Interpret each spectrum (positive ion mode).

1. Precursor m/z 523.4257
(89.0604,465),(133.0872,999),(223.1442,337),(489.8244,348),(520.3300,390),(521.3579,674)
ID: Tentative composition C28H59O8+. A better scan would help confirm this. Observed at 434 s.

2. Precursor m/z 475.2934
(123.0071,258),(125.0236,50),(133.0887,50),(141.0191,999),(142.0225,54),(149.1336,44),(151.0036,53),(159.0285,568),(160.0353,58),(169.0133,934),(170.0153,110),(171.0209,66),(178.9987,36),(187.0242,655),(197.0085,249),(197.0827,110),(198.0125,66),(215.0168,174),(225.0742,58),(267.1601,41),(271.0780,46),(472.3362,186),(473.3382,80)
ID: Likely formula C24H42O9 ([M+H]+, ion C24H43O9+). A better scan would help confirm this. Observed at 437 s.
Peaks: m/z 267.1601 C15H23O4+ | m/z 225.0742 C11H13O5+ | m/z 215.0168 C8H7O7+ | m/z 197.0827 C10H13O4+ | m/z 197.0085 C8H5O6+ | m/z 187.0242 C7H7O6+ | m/z 169.0133 C7H5O5+ | m/z 159.0285 C6H7O5+ | m/z 149.1336 C11H17+ | m/z 141.0191 C6H5O4+ | m/z 125.0236 C6H5O3+
Candidates for C24H42O9 [M+H]+, with the chance of each: CCCCOC(=O)CC(C(=O)OCCCC)C(C(=O)OCCCC)C(O)C(=O)OCCCC (in silico) 0.10 | something else 0.90

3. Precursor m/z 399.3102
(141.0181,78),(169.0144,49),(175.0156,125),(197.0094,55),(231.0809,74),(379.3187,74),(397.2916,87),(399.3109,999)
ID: The ion is C21H44NaO5+. Another ion of the same compound would help confirm this. Observed at 437 s.

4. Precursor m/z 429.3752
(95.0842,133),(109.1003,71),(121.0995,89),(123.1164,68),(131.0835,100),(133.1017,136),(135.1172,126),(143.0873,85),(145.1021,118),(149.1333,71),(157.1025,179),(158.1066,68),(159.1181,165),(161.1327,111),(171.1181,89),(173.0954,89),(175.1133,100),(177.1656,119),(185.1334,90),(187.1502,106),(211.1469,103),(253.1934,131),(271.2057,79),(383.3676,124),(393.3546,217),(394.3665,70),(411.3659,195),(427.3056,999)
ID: Tentative composition C29H49O2+. Observed at 439 s.
Peaks: m/z 411.3659 C29H47O+ | m/z 393.3546 C29H45+ | m/z 383.3676 C28H47+ | m/z 271.2057 C19H27O+ | m/z 211.1469 C16H19+ | m/z 187.1502 C14H19+ | m/z 185.1334 C14H17+ | m/z 177.1656 C13H21+ | m/z 175.1133 C12H15O+ | m/z 173.0954 C12H13O+ | m/z 171.1181 C13H15+ | m/z 161.1327 C12H17+ | m/z 159.1181 C12H15+ | m/z 157.1025 C12H13+ | m/z 149.1333 C11H17+ | m/z 145.1021 C11H13+ | m/z 143.0873 C11H11+ | m/z 135.1172 C10H15+ | m/z 133.1017 C10H13+ | m/z 123.1164 C9H15+ | m/z 121.0995 C9H13+ | m/z 109.1003 C8H13+ | m/z 95.0842 C7H11+

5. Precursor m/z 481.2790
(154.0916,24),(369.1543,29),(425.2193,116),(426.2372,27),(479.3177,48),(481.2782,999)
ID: Likely formula C24H42O8 ([M+Na]+, ion C24H42NaO8+). Another ion of the same compound would help confirm this. Observed at 468 s.
Peaks: m/z 481.2782 C24H42NaO8+ precursor | m/z 425.2193 C20H34NaO8+ | m/z 369.1543 C16H26NaO8+

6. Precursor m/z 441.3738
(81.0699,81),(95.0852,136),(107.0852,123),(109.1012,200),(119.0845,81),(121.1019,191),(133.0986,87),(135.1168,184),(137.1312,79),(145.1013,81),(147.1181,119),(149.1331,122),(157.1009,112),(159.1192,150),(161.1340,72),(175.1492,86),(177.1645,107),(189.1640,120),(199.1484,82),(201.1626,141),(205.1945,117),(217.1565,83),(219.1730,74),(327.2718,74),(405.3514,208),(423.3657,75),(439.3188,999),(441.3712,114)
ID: Likely formula C30H48O2 ([M+H]+, ion C30H49O2+). A better scan would help confirm this. Observed at 478 s.
Peaks: m/z 441.3712 C30H49O2+ precursor | m/z 423.3657 C30H47O+ | m/z 405.3514 C30H45+ | m/z 327.2718 C23H35O+ | m/z 219.1730 C15H23O+ | m/z 217.1565 C15H21O+ | m/z 205.1945 C15H25+ | m/z 201.1626 C15H21+ | m/z 199.1484 C15H19+ | m/z 189.1640 C14H21+ | m/z 177.1645 C13H21+ | m/z 175.1492 C13H19+ | m/z 161.1340 C12H17+ | m/z 157.1009 C12H13+ | m/z 149.1331 C11H17+ | m/z 147.1181 C11H15+ | m/z 145.1013 C11H13+ | m/z 137.1312 C10H17+ | m/z 135.1168 C10H15+ | m/z 121.1019 C9H13+ | m/z 119.0845 C9H11+ | m/z 109.1012 C8H13+ | m/z 107.0852 C8H11+ | m/z 95.0852 C7H11+ | m/z 81.0699 C6H9+

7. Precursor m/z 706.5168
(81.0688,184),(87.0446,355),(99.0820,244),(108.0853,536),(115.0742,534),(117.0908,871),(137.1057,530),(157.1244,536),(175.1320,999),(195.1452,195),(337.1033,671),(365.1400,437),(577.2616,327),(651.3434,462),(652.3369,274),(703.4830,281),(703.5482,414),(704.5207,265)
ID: By mass alone: 157.1244 C9H17O2+, 87.0446 C4H7O2+. No confident formula. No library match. Observed at 534 s.

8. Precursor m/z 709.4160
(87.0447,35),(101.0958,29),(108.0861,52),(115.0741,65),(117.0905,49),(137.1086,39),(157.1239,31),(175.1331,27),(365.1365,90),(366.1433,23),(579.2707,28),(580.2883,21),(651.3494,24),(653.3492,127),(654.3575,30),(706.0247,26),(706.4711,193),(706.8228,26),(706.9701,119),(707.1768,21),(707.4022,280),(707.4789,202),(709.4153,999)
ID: Mass differences fit C4H8 to 653.3492. By mass alone: 137.1086 C8H13N2+, 87.0447 C4H7O2+. No confident formula. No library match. Observed at 537 s.

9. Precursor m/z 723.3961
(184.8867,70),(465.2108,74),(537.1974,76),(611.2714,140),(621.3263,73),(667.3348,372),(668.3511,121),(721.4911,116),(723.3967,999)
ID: Mass differences fit C4H8 to 667.3348. Candidate ion formulas, none certain: C38H59O13+ (score 0.13, explains 78%). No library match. Observed at 538 s.

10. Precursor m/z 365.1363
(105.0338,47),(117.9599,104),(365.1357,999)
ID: Tentative composition C20H22NaO5+. A better scan would help confirm this. Observed at 654 s.

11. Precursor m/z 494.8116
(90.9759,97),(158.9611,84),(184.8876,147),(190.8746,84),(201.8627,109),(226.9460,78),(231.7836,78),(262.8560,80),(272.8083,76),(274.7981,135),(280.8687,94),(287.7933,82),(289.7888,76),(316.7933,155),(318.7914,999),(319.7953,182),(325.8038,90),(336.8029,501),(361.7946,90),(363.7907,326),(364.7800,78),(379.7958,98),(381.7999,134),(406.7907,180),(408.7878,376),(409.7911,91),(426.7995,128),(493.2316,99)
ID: Likely inorganic or metal-containing ion. Observed at 728 s.

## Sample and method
Organism or sample type: Homo sapiens
Acquired on: maXis
Material: rectal swab
Treatment: after probiotic supplement
Clinical group: pregnant
Method: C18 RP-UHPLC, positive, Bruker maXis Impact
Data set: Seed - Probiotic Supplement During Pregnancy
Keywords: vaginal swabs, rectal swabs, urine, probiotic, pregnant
